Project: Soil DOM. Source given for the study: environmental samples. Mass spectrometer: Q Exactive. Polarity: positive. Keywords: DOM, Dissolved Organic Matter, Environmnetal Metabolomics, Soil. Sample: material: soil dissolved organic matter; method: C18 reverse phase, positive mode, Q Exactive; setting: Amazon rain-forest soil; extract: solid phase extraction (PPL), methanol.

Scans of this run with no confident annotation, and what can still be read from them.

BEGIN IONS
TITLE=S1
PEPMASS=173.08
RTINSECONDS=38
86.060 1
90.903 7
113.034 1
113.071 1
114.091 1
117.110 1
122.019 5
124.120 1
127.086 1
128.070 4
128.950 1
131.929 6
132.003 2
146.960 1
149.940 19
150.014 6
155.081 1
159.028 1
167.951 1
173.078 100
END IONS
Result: By mass alone: 128.070 C6H10NO2+, 113.071 C5H9N2O+. No confident formula. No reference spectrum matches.

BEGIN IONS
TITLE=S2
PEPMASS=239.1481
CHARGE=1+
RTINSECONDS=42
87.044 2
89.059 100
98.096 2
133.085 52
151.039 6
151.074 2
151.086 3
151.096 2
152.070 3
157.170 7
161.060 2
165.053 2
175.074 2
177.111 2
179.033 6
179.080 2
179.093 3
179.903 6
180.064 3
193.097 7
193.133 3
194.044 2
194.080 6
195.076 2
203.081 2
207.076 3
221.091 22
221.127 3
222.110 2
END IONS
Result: By mass alone: 133.085 C6H13O3+, 89.059 C4H9O2+. Commonly read as 133.085 (polyethylene glycol unit), 89.059 (polyethylene glycol unit), though other structures fit. No confident formula. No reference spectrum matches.

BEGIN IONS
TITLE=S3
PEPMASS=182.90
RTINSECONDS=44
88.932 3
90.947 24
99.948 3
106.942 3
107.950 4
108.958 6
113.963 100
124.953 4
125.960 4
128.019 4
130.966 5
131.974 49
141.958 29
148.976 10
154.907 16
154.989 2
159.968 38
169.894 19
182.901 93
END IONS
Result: Likely inorganic or metal-containing ion.

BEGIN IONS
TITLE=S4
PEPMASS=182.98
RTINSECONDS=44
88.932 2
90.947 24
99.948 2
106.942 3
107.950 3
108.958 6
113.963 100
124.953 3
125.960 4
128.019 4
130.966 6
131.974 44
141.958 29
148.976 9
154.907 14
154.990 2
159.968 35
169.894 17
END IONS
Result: Likely inorganic or metal-containing ion.

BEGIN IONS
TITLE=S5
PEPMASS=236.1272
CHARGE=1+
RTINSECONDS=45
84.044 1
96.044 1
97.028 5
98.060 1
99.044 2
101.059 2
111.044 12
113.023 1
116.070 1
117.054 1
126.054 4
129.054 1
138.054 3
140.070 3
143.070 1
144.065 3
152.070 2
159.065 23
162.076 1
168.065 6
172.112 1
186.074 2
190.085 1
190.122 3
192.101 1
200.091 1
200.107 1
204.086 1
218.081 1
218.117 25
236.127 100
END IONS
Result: By mass alone: 168.065 C8H10NO3+, 152.070 C8H10NO2+, 144.065 C6H10NO3+, 140.070 C7H10NO2+, 138.054 C7H8NO2+, 126.054 C6H8NO2+, 111.044 C6H7O2+, 101.059 C5H9O2+, 99.044 C5H7O2+, 97.028 C5H5O2+, 96.044 C5H6NO+. No confident formula. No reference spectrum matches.

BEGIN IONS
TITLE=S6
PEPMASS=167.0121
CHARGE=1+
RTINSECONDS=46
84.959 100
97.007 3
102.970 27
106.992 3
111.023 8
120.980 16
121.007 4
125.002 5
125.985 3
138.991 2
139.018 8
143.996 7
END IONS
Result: Likely inorganic or metal-containing ion.

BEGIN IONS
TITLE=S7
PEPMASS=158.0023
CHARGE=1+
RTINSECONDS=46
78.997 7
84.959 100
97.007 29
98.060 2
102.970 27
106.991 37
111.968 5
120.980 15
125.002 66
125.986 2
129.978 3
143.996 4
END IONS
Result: Reads as calcium adduct ion (CaC6H4N3+).

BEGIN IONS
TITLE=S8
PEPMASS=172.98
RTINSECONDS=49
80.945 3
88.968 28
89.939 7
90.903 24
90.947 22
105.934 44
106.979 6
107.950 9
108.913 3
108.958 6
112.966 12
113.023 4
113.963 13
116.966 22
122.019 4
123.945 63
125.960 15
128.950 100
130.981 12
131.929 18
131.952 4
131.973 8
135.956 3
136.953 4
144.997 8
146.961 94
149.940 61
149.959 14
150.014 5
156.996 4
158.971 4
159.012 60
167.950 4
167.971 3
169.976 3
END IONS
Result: Likely inorganic or metal-containing ion.

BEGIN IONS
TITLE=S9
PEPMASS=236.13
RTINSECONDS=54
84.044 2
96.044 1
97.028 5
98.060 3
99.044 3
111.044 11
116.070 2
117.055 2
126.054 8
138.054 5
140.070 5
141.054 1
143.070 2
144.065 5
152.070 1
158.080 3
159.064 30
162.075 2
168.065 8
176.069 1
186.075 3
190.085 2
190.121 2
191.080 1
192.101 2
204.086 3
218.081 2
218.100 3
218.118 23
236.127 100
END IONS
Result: By mass alone: 117.055 C5H9O3+, 116.070 C5H10NO2+. No confident formula. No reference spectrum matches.

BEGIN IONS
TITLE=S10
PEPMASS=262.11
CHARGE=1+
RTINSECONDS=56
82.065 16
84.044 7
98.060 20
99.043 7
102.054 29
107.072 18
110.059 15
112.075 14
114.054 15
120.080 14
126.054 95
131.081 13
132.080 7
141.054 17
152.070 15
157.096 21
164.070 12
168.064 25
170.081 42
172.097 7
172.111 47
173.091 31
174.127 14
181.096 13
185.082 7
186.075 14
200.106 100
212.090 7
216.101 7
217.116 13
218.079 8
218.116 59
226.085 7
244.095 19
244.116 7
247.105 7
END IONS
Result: By mass alone: 174.127 C12H16N+, 172.111 C12H14N+, 170.081 C8H12NO3+, 132.080 C9H10N+, 126.054 C6H8NO2+, 120.080 C8H10N+, 114.054 C5H8NO2+, 112.075 C6H10NO+, 110.059 C6H8NO+, 102.054 C4H8NO2+, 99.043 C5H7O2+, 98.060 C5H8NO+, 84.044 C4H6NO+, 82.065 C5H8N+. No confident formula. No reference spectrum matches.

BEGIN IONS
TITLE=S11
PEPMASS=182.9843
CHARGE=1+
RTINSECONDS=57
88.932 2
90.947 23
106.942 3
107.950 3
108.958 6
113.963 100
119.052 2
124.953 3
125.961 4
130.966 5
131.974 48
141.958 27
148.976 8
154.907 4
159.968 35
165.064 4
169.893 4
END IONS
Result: Reads as iron adduct ion (FeC5H7N2O2+).

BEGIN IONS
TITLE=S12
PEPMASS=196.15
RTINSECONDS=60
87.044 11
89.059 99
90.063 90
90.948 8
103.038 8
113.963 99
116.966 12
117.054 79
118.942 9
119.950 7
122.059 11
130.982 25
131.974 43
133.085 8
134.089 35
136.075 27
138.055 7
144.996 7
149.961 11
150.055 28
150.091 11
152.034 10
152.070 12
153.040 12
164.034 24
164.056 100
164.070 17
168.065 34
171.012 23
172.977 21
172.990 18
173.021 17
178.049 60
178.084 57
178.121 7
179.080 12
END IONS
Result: No confident formula. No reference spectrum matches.

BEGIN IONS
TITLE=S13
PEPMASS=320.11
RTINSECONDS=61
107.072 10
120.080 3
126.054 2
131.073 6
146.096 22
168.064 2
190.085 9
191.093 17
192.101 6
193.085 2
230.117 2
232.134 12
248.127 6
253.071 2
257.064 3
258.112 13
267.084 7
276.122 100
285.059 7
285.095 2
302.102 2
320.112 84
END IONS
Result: By mass alone: 146.096 C10H12N+. No confident formula. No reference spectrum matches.

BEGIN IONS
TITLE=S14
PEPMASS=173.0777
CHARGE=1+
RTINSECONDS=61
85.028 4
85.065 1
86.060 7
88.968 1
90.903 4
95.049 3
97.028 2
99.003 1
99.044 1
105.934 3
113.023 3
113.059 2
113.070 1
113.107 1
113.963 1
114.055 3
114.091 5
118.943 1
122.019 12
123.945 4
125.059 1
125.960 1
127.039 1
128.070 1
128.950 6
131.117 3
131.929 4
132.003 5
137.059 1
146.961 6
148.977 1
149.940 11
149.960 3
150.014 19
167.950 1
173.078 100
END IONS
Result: By mass alone: 128.070 C6H10NO2+, 127.039 C6H7O3+, 114.055 C5H8NO2+, 113.070 C5H9N2O+, 113.023 C5H5O3+, 99.044 C5H7O2+, 97.028 C5H5O2+. No confident formula. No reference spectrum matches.

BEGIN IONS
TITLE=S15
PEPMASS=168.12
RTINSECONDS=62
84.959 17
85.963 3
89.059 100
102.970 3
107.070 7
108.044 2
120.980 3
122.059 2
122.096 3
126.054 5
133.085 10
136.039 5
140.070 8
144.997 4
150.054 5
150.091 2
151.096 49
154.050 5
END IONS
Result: No confident formula. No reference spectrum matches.

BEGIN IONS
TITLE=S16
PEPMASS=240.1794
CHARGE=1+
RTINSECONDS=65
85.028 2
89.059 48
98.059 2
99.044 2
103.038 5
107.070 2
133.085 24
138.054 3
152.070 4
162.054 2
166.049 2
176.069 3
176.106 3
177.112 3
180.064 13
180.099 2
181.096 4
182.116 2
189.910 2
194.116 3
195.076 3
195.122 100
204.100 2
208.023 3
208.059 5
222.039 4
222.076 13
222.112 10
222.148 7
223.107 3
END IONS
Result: No confident formula. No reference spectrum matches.
